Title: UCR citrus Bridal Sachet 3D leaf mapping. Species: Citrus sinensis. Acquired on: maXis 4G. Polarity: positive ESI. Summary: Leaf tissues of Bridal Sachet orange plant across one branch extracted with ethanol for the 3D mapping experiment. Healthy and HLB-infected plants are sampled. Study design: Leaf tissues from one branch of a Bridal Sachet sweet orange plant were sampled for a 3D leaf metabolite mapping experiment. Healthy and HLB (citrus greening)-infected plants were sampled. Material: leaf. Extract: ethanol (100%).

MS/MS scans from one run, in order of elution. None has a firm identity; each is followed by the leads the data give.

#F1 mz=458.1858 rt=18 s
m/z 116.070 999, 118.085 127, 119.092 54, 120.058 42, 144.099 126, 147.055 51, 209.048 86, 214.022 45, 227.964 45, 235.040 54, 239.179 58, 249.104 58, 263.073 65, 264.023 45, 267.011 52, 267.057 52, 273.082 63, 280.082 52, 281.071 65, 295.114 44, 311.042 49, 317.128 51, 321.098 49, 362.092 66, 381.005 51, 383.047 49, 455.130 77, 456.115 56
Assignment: By mass alone: 118.085 C5H12NO2+, 116.070 C5H10NO2+.

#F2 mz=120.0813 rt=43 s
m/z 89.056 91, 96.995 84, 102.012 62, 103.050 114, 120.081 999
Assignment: Ion formula probably C8H10N+. May be an in-source fragment.

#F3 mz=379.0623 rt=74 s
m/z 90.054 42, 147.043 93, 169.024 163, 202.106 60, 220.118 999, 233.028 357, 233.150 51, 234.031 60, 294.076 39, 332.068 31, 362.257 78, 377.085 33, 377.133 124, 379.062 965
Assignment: Composition C15H16NaO10+; not identified further.

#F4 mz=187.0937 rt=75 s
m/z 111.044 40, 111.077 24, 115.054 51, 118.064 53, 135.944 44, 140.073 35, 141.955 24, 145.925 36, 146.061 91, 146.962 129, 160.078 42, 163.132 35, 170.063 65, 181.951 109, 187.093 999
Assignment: Unknown.

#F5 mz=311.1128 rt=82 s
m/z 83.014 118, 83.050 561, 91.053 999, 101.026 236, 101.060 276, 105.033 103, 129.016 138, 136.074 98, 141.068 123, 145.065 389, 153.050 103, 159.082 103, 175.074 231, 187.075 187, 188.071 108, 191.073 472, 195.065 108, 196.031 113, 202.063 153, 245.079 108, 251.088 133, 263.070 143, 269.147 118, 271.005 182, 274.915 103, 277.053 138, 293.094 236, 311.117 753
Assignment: By mass alone: 101.060 C5H9O2+, 83.014 C4H3O2+. Tentative formulas, best first: C16H15N4O3+ (score 0.23, explains 75%).

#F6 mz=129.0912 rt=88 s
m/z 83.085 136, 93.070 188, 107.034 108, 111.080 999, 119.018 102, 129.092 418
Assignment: Composition C7H13O2+; not identified further. A better scan would help confirm this.
Annotated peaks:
129.092 = C7H13O2+ precursor
111.080 = C7H11O+
93.070 = C7H9+
83.085 = C6H11+
Structure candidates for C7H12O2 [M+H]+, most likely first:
CC1CCC(=O)OC1C 10%
5-propyloxolan-2-one, CCCC1CCC(=O)O1 4%
not listed 86%

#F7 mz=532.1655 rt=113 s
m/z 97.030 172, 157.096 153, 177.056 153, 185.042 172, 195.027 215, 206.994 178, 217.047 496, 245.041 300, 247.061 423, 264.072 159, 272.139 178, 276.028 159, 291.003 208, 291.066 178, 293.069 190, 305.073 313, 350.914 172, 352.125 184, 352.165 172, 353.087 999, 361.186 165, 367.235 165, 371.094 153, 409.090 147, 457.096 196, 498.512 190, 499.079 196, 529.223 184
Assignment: Ion formula probably C22H30NO14+. This ion alone may not settle the call.
Annotated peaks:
457.096 = C19H21O13+
371.094 = C16H19O10+
353.087 = C16H17O9+
352.125 = C13H22NO10+
293.069 = C7H17O12+
291.066 = C18H11O4+
264.072 = C9H14NO8+
247.061 = C13H11O5+
217.047 = C12H9O4+
195.027 = C9H7O5+

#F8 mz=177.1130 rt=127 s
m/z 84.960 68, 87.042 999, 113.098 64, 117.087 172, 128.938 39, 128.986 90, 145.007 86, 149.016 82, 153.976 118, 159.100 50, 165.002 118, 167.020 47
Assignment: Ion formula probably C8H17O4+. This ion alone may not settle the call. Much of the strong signal is not assigned to this ion.

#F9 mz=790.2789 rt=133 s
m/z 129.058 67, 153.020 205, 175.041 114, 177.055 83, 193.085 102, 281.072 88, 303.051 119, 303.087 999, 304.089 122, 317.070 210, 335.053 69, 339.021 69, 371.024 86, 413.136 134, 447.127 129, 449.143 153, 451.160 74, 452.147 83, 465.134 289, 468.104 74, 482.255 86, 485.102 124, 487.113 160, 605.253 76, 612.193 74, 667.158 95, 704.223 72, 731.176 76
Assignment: Ion formula probably C34H48NO20+.
Annotated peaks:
605.253 = C31H41O12+
487.113 = C13H27O19+
465.134 = C22H25O11+
449.143 = C22H25O10+
447.127 = C22H23O10+
413.136 = C26H21O5+
371.024 = C14H11O12+
335.053 = C19H11O6+
317.070 = C9H17O12+
303.087 = C16H15O6+
303.051 = C15H11O7+
193.085 = C11H13O3+
177.055 = C10H9O3+

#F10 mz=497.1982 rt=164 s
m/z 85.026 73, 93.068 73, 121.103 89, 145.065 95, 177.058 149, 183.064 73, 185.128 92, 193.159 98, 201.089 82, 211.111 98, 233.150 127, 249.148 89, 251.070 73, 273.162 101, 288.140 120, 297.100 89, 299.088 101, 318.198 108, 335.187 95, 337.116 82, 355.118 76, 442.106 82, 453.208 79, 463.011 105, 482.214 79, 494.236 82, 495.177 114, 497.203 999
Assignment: Composition C22H34NaO11+; not identified further. This ion alone may not settle the call.

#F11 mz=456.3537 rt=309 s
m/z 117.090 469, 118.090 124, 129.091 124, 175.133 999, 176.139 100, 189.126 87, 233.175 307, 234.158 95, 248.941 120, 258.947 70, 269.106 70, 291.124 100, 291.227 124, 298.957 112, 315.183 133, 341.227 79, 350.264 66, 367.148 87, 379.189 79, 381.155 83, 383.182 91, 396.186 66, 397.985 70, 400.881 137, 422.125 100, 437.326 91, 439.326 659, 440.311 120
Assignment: Neutral losses: NH3 to 439.326. Tentative formulas, best first: C28H46N3O2+ (score 0.26, explains 56%).

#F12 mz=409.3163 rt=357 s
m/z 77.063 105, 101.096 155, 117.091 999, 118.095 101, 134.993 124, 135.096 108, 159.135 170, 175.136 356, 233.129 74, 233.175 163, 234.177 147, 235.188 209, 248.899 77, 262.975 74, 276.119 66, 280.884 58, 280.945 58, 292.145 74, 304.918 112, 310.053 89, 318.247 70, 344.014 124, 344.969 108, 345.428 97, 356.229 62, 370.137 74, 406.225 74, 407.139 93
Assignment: Ion formula probably C21H45O7+.
Annotated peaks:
235.188 = C12H27O4+
233.175 = C12H25O4+
117.091 = C6H13O2+
101.096 = C6H13O+
Structure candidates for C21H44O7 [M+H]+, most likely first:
CC(O)COC(C)COC(C)COC(C)COC(C)COC(C)COC(C)C (in silico) 11%
COCCOC(C)COC(C)COC(C)COC(C)COC(C)COC(C)C 5%
not listed 84%

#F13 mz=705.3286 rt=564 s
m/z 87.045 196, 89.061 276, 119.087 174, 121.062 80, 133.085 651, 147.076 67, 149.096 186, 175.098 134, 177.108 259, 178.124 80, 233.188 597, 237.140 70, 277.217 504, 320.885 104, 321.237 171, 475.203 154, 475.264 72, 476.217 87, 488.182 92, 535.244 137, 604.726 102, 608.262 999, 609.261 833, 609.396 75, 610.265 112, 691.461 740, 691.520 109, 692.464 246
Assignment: By mass alone: 89.061 C4H9O2+, 87.045 C4H7O2+. Commonly read as 89.061 (polyethylene glycol unit), though other structures fit.
